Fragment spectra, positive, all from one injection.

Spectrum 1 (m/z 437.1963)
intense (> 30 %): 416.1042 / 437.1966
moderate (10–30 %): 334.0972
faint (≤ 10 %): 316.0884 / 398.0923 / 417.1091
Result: Ion formula probably C24H30NaO6+. This scan alone may not settle the call. tR 6.0 min.

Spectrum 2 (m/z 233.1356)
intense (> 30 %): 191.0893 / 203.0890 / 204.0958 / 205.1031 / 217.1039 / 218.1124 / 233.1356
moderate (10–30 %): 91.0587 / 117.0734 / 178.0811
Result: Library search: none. No confident formula. Precursor loses C2H4 to 205.1031, C3H6 to 191.0893. tR 4.8 min.

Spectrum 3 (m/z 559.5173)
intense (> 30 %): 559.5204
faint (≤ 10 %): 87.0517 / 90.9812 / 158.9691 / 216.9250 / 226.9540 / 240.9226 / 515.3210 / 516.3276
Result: Reads as inorganic or metal-containing ion. (p = 0.80). tR 11.4 min.

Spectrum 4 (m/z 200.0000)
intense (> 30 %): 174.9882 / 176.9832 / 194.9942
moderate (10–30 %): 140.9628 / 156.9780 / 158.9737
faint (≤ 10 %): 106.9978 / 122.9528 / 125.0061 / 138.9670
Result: Reads as inorganic or metal-containing ion. (p = 0.80). tR 4.5 min.

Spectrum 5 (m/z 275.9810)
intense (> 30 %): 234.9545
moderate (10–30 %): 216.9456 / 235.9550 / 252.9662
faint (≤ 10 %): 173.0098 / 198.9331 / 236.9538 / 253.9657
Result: Reads as inorganic or metal-containing ion. (p = 0.80). tR 4.6 min.

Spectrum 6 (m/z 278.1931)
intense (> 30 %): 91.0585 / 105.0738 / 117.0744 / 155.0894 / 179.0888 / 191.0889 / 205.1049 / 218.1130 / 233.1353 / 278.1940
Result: Ion formula probably C20H24N+. This scan alone may not settle the call. Much of the strong signal is not assigned to this ion. tR 5.3 min.

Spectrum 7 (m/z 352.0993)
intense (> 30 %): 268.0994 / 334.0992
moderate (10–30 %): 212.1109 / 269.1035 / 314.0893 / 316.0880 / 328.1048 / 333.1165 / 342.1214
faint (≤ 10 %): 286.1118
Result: Likely Coumarin 314, CCOC(=O)c1cc2cc3c4c(c2oc1=O)CCCN4CCC3 (C18H19NO4, [M+K]+). tR 5.9 min.

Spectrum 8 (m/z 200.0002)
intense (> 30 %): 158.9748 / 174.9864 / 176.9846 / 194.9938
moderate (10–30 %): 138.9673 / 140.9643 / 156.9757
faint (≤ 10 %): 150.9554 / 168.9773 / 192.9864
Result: Reads as inorganic or metal-containing ion. (p = 0.80). tR 5.1 min.

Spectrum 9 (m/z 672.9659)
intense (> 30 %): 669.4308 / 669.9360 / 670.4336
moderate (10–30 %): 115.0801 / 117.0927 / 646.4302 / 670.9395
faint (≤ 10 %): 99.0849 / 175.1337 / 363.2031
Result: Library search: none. No confident formula. tR 9.4 min.

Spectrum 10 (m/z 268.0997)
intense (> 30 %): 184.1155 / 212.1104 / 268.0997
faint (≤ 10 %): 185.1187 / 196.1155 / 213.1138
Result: Ion formula probably C16H14NO3+. This scan alone may not settle the call. Much of the strong signal is not assigned to this ion. tR 5.8 min.

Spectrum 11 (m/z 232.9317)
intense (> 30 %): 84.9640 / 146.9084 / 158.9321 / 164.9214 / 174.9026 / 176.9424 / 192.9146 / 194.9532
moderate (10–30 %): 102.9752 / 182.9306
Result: Reads as inorganic or metal-containing ion. (p = 0.80). tR 12.5 min.

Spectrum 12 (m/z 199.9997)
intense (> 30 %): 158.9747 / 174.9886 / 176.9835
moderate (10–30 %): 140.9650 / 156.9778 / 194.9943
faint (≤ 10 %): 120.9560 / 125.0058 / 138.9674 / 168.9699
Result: Reads as inorganic or metal-containing ion. (p = 0.80). tR 5.3 min.

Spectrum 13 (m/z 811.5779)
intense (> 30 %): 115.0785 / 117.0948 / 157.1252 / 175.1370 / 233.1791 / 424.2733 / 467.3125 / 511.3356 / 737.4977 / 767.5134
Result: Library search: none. No confident formula. tR 9.3 min.

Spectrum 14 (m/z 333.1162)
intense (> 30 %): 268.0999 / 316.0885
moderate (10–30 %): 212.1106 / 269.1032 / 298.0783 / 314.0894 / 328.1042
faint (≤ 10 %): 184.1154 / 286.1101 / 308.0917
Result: Reads as metal adduct ion. (p = 0.62). tR 5.8 min.

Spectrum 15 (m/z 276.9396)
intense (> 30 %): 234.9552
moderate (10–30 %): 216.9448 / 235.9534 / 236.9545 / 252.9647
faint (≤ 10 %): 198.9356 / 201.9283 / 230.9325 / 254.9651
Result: Reads as inorganic or metal-containing ion. (p = 0.80). tR 4.6 min.

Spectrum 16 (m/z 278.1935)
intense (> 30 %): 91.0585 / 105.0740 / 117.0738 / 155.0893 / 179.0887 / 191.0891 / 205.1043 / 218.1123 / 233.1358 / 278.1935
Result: Ion formula probably C20H24N+. This scan alone may not settle the call. Much of the strong signal is not assigned to this ion. tR 4.8 min.

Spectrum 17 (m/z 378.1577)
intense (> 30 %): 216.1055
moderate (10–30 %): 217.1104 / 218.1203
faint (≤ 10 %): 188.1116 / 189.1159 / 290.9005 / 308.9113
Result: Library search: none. Formula candidates: C16H28NO7S+ 0.14. Precursor loses C6H10O5 to 216.1055. tR 4.4 min.

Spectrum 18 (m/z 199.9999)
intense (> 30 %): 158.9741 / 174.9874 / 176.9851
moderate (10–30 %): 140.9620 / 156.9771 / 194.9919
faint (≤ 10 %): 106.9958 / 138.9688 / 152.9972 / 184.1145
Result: Reads as inorganic or metal-containing ion. (p = 0.80). tR 5.2 min.

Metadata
Acquired on: impact
Preparation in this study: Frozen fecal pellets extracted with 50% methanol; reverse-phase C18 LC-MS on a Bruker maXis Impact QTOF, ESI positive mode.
Method: LC-MS C18 positive ESI, maXis Impact
Run type: pooled QC
Keywords: Chagas, fecal, Trypanosoma cruzi
